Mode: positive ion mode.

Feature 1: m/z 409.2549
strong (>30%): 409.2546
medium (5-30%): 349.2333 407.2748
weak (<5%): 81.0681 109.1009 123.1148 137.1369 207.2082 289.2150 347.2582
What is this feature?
Ion C21H38NaO6+, likely [M+Na]+ of C21H38O6; structure open. Elutes at 5.2 min.
Peak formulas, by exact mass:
- 409.2546 = precursor
- 349.2333 = C19H34NaO4+
- 289.2150 = C19H29O2+
- 109.1009 = C8H13+

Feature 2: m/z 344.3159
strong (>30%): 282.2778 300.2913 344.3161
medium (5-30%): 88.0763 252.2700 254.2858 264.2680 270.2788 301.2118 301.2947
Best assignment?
Ion formula C20H42NO3+; adduct and structure open. This scan alone may not settle the call. Elutes at 5.3 min.

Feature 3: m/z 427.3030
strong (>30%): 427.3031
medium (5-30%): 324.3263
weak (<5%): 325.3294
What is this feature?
Tentative composition C22H44NaO6+. Another ion of the same compound would help confirm this. Elutes at 5.3 min.

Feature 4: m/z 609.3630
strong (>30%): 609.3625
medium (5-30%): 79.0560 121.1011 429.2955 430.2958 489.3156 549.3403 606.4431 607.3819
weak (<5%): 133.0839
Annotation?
Losses from the precursor: C2H4O2 to 549.3403. By mass alone: 121.1011 C9H13+. No formula scored well. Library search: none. Elutes at 5.3 min.

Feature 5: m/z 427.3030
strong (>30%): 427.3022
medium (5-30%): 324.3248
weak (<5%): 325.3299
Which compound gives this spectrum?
Tentative composition C22H44NaO6+. Another ion of the same compound would help confirm this. Elutes at 5.3 min.

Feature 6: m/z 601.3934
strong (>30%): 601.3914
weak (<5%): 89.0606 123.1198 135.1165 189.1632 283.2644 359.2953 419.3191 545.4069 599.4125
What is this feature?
By mass alone: 135.1165 C10H15+. No formula scored well. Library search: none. Elutes at 5.3 min.

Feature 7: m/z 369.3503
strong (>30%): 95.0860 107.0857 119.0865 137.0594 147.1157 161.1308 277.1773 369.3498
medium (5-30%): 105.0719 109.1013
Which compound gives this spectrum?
Tentative composition C27H45+. Much of the strong signal is not assigned to this ion. Elutes at 5.4 min.

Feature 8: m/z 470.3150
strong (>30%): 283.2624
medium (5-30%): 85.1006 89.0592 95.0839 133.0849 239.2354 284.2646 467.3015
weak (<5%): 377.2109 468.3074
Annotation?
By mass alone: 89.0592 C4H9O2+, 85.1006 C6H13+. No formula scored well. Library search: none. Elutes at 5.4 min.

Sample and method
Organism or sample type: Homo sapiens
Mass spectrometer: maXis
Sample metadata: method: maXis QTOF LC-MS; treatment: diet with fewer than 10 types of plants
Dataset: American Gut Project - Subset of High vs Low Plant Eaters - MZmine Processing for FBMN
